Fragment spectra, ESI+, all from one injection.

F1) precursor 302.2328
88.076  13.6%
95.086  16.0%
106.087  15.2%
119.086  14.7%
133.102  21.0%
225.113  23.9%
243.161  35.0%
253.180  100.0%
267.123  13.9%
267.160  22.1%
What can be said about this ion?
Best ion formula, uncertain: C16H32NO4+. Confidence 0.79. Observed at 580 s.
Ranked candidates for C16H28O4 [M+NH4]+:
  COC(=O)CCCC1CCCC2(OC(C)C(C)O2)C1C, p=0.13
  not listed, p=0.87
Peaks:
  88.076: C4H10NO+
  95.086: C7H11+
  106.087: C4H12NO2+
  119.086: C9H11+
  133.102: C10H13+
  253.180: C15H25O3+ (loss of CH7NO)

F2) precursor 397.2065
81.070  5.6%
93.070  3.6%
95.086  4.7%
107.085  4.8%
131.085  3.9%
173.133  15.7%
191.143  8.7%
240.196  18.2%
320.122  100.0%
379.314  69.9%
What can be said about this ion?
Fragments with one fitting formula: 173.133 C13H17+, 81.070 C6H9+. Observed at 587 s.

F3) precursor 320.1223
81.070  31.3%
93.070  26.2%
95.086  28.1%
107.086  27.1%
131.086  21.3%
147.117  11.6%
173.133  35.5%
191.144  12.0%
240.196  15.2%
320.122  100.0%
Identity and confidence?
Candidate ion formulas, none certain: C18H20ClFNO+ (score 0.35, explains 87%). Fragments with one fitting formula: 131.086 C10H11+, 107.086 C8H11+, 95.086 C7H11+, 93.070 C7H9+, 81.070 C6H9+. Observed at 588 s.

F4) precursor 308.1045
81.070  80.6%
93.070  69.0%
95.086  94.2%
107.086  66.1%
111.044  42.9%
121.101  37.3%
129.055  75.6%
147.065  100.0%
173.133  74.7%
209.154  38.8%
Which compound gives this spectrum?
Candidate ion formulas, none certain: C15H19NO4P+ (score 0.74, explains 88%). If right, neutral C15H18NO4P, [M+H]+. If C15H19NO4P+: peaks explained: 173.133 C13H17+, 121.101 C9H13+, 107.086 C8H11+, 95.086 C7H11+, 93.070 C7H9+, 81.070 C6H9+. Observed at 588 s.

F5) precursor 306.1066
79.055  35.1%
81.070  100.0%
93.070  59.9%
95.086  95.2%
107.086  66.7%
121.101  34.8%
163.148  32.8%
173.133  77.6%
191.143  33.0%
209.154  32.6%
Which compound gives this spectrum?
Likely formula C13H21BrO2 ([M+NH4]+, ion C13H25BrNO2+). Confidence 0.71. Observed at 588 s.
Peaks:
  79.055: C6H7+
  81.070: C6H9+
  93.070: C7H9+
  95.086: C7H11+
  107.086: C8H11+
  121.101: C9H13+
  163.148: C12H19+

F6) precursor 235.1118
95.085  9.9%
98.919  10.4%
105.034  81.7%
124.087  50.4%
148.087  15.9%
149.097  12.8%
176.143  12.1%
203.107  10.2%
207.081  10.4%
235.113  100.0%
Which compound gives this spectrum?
Best ion formula, uncertain: C17H15O+. A better scan would help confirm this. Observed at 593 s.

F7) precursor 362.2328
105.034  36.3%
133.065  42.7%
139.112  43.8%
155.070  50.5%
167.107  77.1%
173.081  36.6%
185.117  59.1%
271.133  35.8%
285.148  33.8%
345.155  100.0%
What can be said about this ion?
Best ion formula, uncertain: C21H32NO4+. Confidence 0.54. Observed at 595 s.
Peaks:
  105.034: C7H5O+
  133.065: C9H9O+
  139.112: C9H15O+
  155.070: C8H11O3+
  167.107: C10H15O2+
  173.081: C8H13O4+
  185.117: C10H17O3+
  285.148: C18H21O3+ (loss of C3H11NO)

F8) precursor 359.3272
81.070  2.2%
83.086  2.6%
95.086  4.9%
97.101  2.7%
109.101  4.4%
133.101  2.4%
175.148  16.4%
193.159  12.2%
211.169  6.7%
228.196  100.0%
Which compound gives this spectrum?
Best ion formula, uncertain: C20H43N2O3+. The call may need more than this one scan. Confidence 0.61. Observed at 600 s.
Peaks:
  95.086: C7H11+
  109.101: C8H13+
  175.148: C13H19+
  193.159: C13H21O+
  228.196: C13H26NO2+

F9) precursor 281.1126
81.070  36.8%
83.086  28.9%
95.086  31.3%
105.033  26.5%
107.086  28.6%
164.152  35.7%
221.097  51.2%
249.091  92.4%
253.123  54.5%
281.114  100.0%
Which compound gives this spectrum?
Fragments with one fitting formula: 107.086 C8H11+, 105.033 C7H5O+, 95.086 C7H11+, 83.086 C6H11+, 81.070 C6H9+. Observed at 600 s.

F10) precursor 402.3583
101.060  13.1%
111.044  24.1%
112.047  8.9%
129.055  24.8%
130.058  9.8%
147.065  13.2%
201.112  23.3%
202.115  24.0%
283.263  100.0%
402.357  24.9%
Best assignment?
Candidate ion formulas, none certain: C23H48NO4+ (score 0.61, explains 63%). If C23H48NO4+: assigned ions: 283.263 C18H35O2+, 201.112 C10H17O4+, 147.065 C6H11O4+, 129.055 C6H9O3+, 111.044 C6H7O2+, 101.060 C5H9O2+. Observed at 606 s.

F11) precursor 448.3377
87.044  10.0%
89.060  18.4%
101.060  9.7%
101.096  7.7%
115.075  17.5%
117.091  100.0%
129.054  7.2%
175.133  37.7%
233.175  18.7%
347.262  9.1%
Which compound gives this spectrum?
Fragments with one fitting formula: 129.054 C6H9O3+, 117.091 C6H13O2+, 115.075 C6H11O2+, 101.096 C6H13O+, 101.060 C5H9O2+, 89.060 C4H9O2+, 87.044 C4H7O2+. Observed at 607 s.

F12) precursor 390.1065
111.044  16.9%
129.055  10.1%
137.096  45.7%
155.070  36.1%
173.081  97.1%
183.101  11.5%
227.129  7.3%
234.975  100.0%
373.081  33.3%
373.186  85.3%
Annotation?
Precursor loses NH3 to 373.081. Fragments with one fitting formula: 173.081 C8H13O4+, 155.070 C8H11O3+, 137.096 C9H13O+, 129.055 C6H9O3+, 111.044 C6H7O2+. Observed at 612 s.

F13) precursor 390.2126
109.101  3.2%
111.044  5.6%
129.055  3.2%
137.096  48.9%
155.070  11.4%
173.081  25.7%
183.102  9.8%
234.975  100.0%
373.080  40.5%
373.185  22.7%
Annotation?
Composition C18H32NO8+; not identified further. A better scan would help confirm this. Some main peaks are unassigned, so the spectrum may be mixed. Observed at 612 s.

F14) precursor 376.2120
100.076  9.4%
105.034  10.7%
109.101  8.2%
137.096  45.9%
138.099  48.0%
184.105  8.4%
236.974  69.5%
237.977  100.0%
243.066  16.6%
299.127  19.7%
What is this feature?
Fragments with one fitting formula: 137.096 C9H13O+, 109.101 C8H13+, 100.076 C5H10NO+. Observed at 613 s.

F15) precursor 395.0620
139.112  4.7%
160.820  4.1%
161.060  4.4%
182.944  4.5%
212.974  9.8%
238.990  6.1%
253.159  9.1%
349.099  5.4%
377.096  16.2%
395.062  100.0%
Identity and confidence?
Fragments with one fitting formula: 139.112 C9H15O+. Observed at 614 s.

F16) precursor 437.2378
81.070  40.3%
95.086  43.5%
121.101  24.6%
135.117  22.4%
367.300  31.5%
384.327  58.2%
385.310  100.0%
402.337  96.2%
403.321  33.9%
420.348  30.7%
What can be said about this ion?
Fragments with one fitting formula: 135.117 C10H15+, 121.101 C9H13+, 95.086 C7H11+, 81.070 C6H9+. Observed at 617 s.

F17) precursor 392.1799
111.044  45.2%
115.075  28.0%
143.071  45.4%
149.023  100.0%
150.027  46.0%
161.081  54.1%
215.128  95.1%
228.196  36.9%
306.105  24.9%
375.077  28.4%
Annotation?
Fragments with one fitting formula: 161.081 C7H13O4+, 143.071 C7H11O3+, 115.075 C6H11O2+, 111.044 C6H7O2+. Observed at 618 s.

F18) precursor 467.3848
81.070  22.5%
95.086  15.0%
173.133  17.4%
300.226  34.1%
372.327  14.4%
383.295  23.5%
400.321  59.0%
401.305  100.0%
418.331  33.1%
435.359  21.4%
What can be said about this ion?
Precursor loses CH4O to 435.359. Fragments with one fitting formula: 173.133 C13H17+, 95.086 C7H11+, 81.070 C6H9+. Observed at 618 s.

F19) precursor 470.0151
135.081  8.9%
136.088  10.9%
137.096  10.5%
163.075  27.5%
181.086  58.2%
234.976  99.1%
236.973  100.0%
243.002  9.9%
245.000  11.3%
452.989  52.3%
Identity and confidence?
Candidate ion formulas, none certain: C18H14Cl2N3O8+ (score 0.21, explains 96%); C19H18BrN3NaO3S+ (score 0.12, explains 100%); C23H18BrClNO3+ (score 0.10, explains 94%). Precursor loses NH3 to 452.989. Fragments with one fitting formula: 137.096 C9H13O+, 135.081 C9H11O+. Observed at 634 s.

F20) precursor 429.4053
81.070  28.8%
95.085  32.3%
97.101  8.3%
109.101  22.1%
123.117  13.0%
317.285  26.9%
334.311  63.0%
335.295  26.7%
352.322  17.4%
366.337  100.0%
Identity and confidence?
Candidate ion formulas, none certain: C25H53N2O3+ (score 0.55, explains 81%). If right, neutral C25H52N2O3, [M+H]+. If C25H53N2O3+: main product ions: 366.337 C23H44NO2+, 352.322 C22H42NO2+, 334.311 C22H40NO+, 123.117 C9H15+, 109.101 C8H13+, 97.101 C7H13+, 95.085 C7H11+, 81.070 C6H9+. Observed at 636 s.

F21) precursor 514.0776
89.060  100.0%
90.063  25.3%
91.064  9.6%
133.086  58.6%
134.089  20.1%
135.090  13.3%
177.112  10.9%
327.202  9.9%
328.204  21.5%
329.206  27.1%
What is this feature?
Fragments with one fitting formula: 133.086 C6H13O3+, 89.060 C4H9O2+. Observed at 655 s.

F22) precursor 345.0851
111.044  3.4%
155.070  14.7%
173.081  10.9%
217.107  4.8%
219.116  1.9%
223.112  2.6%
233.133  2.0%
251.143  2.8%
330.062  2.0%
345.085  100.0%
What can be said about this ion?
Candidate ion formulas, none certain: C13H18N2O7P+ (score 0.16, explains 68%). Fragments with one fitting formula: 173.081 C8H13O4+, 155.070 C8H11O3+, 111.044 C6H7O2+. Observed at 658 s.

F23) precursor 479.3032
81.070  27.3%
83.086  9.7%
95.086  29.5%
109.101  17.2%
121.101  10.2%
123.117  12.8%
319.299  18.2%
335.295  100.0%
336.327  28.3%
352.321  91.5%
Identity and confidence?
Fragments with one fitting formula: 123.117 C9H15+, 121.101 C9H13+, 109.101 C8H13+, 95.086 C7H11+, 83.086 C6H11+, 81.070 C6H9+. Observed at 670 s.

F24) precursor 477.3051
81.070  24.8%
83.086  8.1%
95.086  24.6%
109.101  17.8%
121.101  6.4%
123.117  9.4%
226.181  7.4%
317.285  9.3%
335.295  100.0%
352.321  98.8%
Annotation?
Fragments with one fitting formula: 123.117 C9H15+, 121.101 C9H13+, 109.101 C8H13+, 95.086 C7H11+, 83.086 C6H11+, 81.070 C6H9+. Observed at 670 s.

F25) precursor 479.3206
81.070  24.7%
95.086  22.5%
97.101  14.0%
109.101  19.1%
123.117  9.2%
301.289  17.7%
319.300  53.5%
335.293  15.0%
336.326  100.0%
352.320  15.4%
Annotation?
Fragments with one fitting formula: 123.117 C9H15+, 109.101 C8H13+, 97.101 C7H13+, 95.086 C7H11+, 81.070 C6H9+. Observed at 673 s.

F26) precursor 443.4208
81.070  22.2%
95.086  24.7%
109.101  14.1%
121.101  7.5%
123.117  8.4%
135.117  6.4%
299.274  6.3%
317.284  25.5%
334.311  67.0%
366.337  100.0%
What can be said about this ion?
Candidate ion formulas, none certain: C26H55N2O3+ (score 0.28, explains 74%). Fragments with one fitting formula: 135.117 C10H15+, 123.117 C9H15+, 121.101 C9H13+, 109.101 C8H13+, 95.086 C7H11+, 81.070 C6H9+. Observed at 676 s.

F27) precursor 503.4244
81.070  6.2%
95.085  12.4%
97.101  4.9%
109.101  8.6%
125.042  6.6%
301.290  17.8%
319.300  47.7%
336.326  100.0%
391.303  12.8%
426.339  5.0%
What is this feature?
Fragments with one fitting formula: 109.101 C8H13+, 95.085 C7H11+, 81.070 C6H9+. Observed at 685 s.

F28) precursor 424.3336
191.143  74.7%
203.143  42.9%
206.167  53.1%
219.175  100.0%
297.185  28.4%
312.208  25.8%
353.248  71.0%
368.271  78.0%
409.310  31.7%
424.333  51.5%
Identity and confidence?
Precursor loses C4H8 to 368.271. Observed at 700 s.

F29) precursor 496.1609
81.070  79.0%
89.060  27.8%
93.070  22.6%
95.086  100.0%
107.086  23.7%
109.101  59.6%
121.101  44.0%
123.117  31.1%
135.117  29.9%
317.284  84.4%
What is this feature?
Fragments with one fitting formula: 135.117 C10H15+, 123.117 C9H15+, 121.101 C9H13+, 109.101 C8H13+, 107.086 C8H11+, 95.086 C7H11+, 93.070 C7H9+, 89.060 C4H9O2+, 81.070 C6H9+. Observed at 705 s.

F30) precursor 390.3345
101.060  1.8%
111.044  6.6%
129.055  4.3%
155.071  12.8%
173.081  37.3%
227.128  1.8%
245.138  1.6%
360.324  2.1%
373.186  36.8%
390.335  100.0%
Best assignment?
Fragments with one fitting formula: 173.081 C8H13O4+, 155.071 C8H11O3+, 129.055 C6H9O3+, 111.044 C6H7O2+. Observed at 708 s.

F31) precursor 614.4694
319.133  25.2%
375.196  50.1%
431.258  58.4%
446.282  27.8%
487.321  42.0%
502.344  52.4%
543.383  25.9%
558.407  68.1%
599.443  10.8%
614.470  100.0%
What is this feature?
Precursor loses C4H8 to 558.407. Observed at 719 s.

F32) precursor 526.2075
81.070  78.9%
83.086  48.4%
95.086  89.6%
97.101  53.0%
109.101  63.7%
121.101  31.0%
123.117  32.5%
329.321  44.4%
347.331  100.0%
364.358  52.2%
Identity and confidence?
Fragments with one fitting formula: 123.117 C9H15+, 121.101 C9H13+, 109.101 C8H13+, 97.101 C7H13+, 95.086 C7H11+, 83.086 C6H11+, 81.070 C6H9+. Observed at 782 s.

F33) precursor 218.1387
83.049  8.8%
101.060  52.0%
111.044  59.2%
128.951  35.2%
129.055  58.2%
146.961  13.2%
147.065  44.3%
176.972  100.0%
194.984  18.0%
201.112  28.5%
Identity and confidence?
Composition C10H20NO4+; not identified further. Confidence 1.00. Observed at 807 s.
Peaks:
  83.049: C5H7O+
  101.060: C5H9O2+
  111.044: C6H7O2+
  129.055: C6H9O3+ (loss of C4H11NO)
  147.065: C6H11O4+ (loss of C4H9N)
  201.112: C10H17O4+ (loss of NH3)

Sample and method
Source given for the study: environmental samples
MS platform: Q Exactive
Study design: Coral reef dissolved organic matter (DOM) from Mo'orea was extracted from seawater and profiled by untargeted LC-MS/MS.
Method: Q Exactive LC-MS/MS, PPL extract
Setting: coral reef, Mo'orea
Material: seawater DOM (PPL extract)
Title: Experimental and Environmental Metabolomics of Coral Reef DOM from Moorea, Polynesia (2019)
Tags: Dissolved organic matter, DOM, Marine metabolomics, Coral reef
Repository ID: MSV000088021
